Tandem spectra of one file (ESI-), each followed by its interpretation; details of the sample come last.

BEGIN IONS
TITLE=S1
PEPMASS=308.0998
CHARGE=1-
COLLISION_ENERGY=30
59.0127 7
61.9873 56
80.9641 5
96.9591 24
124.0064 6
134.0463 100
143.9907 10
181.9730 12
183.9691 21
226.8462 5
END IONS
Ion formula C12H14N5O5-; adduct and structure open. Likely class: Purine nucleosides. A better scan would help confirm this. Confidence 0.97. Observed at 1.1 min.
Fragment ions: 59.0127 = C2H3O2-; 134.0463 = C5H4N5-

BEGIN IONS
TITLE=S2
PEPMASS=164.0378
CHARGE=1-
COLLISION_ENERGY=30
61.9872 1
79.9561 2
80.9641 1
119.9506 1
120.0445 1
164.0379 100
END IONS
Best ion formula, uncertain: C5H10NO3S-. Confidence 0.84. Observed at 1.1 min.
Fragment ions: 80.9641 = HO3S- (C5H9N lost); 164.0379 = precursor

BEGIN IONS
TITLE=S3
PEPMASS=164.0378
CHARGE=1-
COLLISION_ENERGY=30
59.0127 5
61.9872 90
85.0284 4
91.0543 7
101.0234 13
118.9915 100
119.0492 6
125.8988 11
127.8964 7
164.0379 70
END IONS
Best ion formula, uncertain: C5H10NO3S-. A better scan would help confirm this. Observed at 1.1 min.

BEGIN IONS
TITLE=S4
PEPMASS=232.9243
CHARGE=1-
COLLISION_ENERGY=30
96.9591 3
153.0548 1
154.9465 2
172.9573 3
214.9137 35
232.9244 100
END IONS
Reads as inorganic or metal-containing ion. Confidence 0.80. Observed at 1.1 min.

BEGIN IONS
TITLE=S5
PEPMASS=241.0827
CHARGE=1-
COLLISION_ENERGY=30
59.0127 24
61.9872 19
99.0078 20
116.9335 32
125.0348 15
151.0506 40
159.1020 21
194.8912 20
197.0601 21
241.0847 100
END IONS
No confident formula. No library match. Observed at 1.1 min.

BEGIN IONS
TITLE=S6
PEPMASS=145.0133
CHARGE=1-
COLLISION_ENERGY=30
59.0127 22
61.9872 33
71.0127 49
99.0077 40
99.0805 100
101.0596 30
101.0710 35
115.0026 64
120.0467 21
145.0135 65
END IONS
Ion formula C5H5O5-; adduct and structure open. The spectrum may be mixed. Observed at 1.1 min.

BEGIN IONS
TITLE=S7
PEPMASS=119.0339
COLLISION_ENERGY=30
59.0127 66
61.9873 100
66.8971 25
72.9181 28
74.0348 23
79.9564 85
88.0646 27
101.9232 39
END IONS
The ion at 59.0127 would be the monomer if this is a proton-bound dimer. Losses from the precursor: C2H4O2 to 59.0127. No confident formula. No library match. Observed at 1.1 min.

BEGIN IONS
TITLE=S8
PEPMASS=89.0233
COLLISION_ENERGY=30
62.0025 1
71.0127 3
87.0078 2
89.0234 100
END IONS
Likely formula C3H6O3 ([M-H]-, ion C3H5O3-). Confidence 0.83. Observed at 1.1 min.
Possible structures for C3H6O3 [M-H]- (probability): 18% Dihydroxyacetone, O=C(CO)CO; 7% Lactic acid, CC(O)C(=O)O; 5% 1,1-dihydroxypropan-2-one, CC(=O)C(O)O; 4% Glyceraldehyde, O=CC(O)CO; 66% not listed
Fragment ions: 71.0127 = C3H3O2- (H2O lost); 89.0234 = precursor

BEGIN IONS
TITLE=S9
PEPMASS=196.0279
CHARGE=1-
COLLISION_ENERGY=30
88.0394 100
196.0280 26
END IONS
Best ion formula, uncertain: C5H10NO5S-. Confidence 0.52. Observed at 1.1 min.
Possible structures for C5H11NO5S [M-H]- (probability): 47% Tauropine, CC(NCCS(=O)(=O)O)C(=O)O; 53% not listed
Fragment ions: 88.0394 = C3H6NO2-; 196.0280 = precursor

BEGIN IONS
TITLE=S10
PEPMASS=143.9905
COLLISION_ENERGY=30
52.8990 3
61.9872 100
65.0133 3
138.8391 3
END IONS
Reads as inorganic or metal-containing ion. Confidence 0.65. Observed at 1.1 min.

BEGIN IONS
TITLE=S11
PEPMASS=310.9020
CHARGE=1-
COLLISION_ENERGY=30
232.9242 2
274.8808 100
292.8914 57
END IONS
Reads as inorganic or metal-containing ion. A better scan would help confirm this. Confidence 0.78. Observed at 1.1 min.

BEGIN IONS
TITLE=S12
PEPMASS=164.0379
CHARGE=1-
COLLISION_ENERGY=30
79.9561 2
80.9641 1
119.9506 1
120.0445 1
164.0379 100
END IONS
Likely formula C5H11NO3S ([M-H]-, ion C5H10NO3S-). Confidence 0.84. Observed at 1.1 min.
Possible structures for C5H11NO3S [M-H]- (probability): 14% Methionine sulfoxide, C[S+]([O-])CCC(N)C(=O)O; 86% not listed
Fragment ions: 80.9641 = HO3S- (C5H9N lost); 164.0379 = precursor

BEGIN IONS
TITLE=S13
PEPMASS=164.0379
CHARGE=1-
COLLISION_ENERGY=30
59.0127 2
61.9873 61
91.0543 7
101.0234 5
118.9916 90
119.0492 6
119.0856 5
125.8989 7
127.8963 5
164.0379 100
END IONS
Best ion formula, uncertain: C5H10NO3S-. A better scan would help confirm this. Observed at 1.1 min.

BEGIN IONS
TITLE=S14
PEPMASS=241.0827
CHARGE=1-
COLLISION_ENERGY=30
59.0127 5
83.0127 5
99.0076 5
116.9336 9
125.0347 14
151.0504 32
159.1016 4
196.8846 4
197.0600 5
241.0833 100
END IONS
Formula candidates: C10H13N2O5- (53% of fragment height). Top candidate: [M-H]- of C10H14N2O5. Under C10H13N2O5-: fragment formulas: 151.0504 C7H7N2O2-, 125.0347 C5H5N2O2-, 99.0076 C4H3O3-, 83.0127 C4H3O2-, 59.0127 C2H3O2-. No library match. Observed at 1.1 min.

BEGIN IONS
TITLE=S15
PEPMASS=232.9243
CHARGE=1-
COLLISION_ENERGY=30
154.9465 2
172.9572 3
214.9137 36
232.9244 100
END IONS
Reads as inorganic or metal-containing ion. Confidence 0.80. Observed at 1.1 min.

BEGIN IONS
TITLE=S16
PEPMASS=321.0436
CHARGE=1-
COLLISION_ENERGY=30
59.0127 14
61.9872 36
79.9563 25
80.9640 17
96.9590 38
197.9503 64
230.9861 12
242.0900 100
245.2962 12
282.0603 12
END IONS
Best ion formula, uncertain: C15H13O6S-. A better scan would help confirm this. Much of the strong signal is not assigned to this ion. Observed at 1.2 min.

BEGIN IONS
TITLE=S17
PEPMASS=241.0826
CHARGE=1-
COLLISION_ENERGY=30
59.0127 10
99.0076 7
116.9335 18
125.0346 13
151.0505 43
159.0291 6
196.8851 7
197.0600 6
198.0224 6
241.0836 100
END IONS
No confident formula. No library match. Observed at 1.2 min.

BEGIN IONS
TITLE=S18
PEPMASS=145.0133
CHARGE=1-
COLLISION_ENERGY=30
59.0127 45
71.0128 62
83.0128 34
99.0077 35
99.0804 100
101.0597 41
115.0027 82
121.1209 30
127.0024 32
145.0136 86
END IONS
Ion formula C5H5O5-; adduct and structure open. Confidence 0.91. Observed at 1.2 min.
Fragment ions: 59.0127 = C2H3O2- (C3H2O3 lost); 71.0128 = C3H3O2- (C2H2O3 lost); 83.0128 = C4H3O2- (CH2O3 lost); 99.0077 = C4H3O3- (CH2O2 lost); 115.0027 = C4H3O4- (CH2O lost); 127.0024 = C5H3O4- (H2O lost); 145.0136 = precursor

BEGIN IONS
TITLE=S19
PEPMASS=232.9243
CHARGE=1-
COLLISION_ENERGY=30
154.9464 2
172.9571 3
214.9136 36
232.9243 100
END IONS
Reads as inorganic or metal-containing ion. Confidence 0.80. Observed at 1.2 min.

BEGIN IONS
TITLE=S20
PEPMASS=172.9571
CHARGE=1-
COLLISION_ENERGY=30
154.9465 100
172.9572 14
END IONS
Reads as inorganic or metal-containing ion. Confidence 0.80. Observed at 1.2 min.

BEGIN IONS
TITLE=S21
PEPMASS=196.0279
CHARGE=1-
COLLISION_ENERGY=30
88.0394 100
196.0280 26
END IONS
Best ion formula, uncertain: C5H10NO5S-. Confidence 0.52. Observed at 1.2 min.
Possible structures for C5H11NO5S [M-H]- (probability): 47% Tauropine, CC(NCCS(=O)(=O)O)C(=O)O; 53% not listed
Fragment ions: 88.0394 = C3H6NO2-; 196.0280 = precursor

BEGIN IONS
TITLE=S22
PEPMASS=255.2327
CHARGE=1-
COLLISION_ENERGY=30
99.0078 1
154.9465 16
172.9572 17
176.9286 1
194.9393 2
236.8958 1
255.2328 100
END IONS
Likely formula C16H32O2 ([M-H]-, ion C16H31O2-). Observed at 1.2 min.

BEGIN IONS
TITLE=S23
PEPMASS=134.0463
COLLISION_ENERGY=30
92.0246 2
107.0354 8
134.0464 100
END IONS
Ion formula C5H4N5-; adduct and structure open. A better scan would help confirm this. Confidence 0.90. Observed at 1.2 min.
Fragment ions: 92.0246 = C4H2N3- (CH2N2 lost); 107.0354 = C4H3N4- (HCN lost); 134.0464 = precursor

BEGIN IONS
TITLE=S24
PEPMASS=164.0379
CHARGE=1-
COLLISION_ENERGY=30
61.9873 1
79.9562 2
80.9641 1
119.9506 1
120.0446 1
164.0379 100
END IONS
Best ion formula, uncertain: C5H10NO3S-. Confidence 0.84. Observed at 1.2 min.
Fragment ions: 80.9641 = HO3S- (C5H9N lost); 164.0379 = precursor

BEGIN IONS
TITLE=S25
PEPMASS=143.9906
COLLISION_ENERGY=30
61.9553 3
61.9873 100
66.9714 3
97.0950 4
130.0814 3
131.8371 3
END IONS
Reads as inorganic or metal-containing ion. Confidence 0.65. Observed at 1.2 min.

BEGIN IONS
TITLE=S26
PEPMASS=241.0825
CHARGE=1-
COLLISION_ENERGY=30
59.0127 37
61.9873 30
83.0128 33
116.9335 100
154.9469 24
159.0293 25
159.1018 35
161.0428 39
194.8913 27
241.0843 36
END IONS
Ion formula C10H13N2O5-; adduct and structure open. Observed at 1.3 min.

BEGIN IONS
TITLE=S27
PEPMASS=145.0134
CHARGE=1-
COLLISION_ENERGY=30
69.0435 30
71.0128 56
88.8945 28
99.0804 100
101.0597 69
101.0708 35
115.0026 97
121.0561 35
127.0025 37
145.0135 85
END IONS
Ion formula C5H5O5-; adduct and structure open. The spectrum may be mixed. Observed at 1.3 min.

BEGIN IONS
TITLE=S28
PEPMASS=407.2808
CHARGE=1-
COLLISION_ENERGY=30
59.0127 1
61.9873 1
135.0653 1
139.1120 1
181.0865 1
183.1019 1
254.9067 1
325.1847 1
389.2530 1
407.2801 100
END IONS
Best ion formula, uncertain: C24H39O5-. A better scan would help confirm this. Confidence 0.88. Observed at 1.3 min.
Fragment ions: 59.0127 = C2H3O2-; 135.0653 = C5H11O4-; 139.1120 = C9H15O-; 181.0865 = C10H13O3-; 183.1019 = C10H15O3-; 407.2801 = precursor

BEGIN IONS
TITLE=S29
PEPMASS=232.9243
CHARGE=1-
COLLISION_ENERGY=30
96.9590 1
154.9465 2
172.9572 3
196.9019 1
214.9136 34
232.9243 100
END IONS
Reads as inorganic or metal-containing ion. Confidence 0.80. Observed at 1.3 min.

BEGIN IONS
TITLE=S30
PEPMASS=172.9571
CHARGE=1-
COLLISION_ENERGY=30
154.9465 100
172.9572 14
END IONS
Reads as inorganic or metal-containing ion. Confidence 0.80. Observed at 1.3 min.

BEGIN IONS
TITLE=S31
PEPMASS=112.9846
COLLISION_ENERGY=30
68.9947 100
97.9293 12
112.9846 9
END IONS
[M-H]- of C2HF3O2, probably Trifluoroacetic acid, O=C(O)C(F)(F)F. Likely class: Carboxylic acids and derivatives. Confidence 0.82. Observed at 1.3 min.
Possible structures for C2HF3O2 [M-H]- (probability): 82% Trifluoroacetic acid, O=C(O)C(F)(F)F; 18% not listed
Fragment ions: 68.9947 = CF3- (CO2 lost); 112.9846 = precursor

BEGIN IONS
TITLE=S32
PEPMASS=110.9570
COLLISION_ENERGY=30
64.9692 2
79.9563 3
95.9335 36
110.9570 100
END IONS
Tentatively (sulfanylsulfonyl)methane, CS(=O)(=O)S (CH4O2S2, [M-H]-). Likely class: Sulfonyls. Confidence 0.53. Observed at 1.3 min.
Possible structures for CH4O2S2 [M-H]- (probability): 53% (sulfanylsulfonyl)methane, CS(=O)(=O)S; 14% sulfinosulfanylmethane, CSS(=O)O; 33% not listed
Fragment ions: 64.9692 = HO2S- (CH2S lost); 110.9570 = precursor

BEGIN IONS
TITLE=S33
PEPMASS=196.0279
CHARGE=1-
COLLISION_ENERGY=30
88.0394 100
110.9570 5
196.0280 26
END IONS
Best ion formula, uncertain: C5H10NO5S-. Confidence 0.52. Observed at 1.3 min.
Possible structures for C5H11NO5S [M-H]- (probability): 47% Tauropine, CC(NCCS(=O)(=O)O)C(=O)O; 53% not listed
Fragment ions: 88.0394 = C3H6NO2-; 196.0280 = precursor

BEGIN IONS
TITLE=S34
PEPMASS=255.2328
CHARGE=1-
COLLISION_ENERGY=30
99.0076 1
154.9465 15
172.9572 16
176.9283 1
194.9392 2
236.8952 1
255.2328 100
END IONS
Likely formula C16H32O2 ([M-H]-, ion C16H31O2-). Observed at 1.3 min.

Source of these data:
Organism: Mus musculus
Acquired on: Thermo Q Exactive HF-X Orbitrap
Extract: acetonitrile/methanol/water 4/4/2
Treatment: fed (control)
Method: HILIC negative mode
Material: Liver
Genotype: wild type
Run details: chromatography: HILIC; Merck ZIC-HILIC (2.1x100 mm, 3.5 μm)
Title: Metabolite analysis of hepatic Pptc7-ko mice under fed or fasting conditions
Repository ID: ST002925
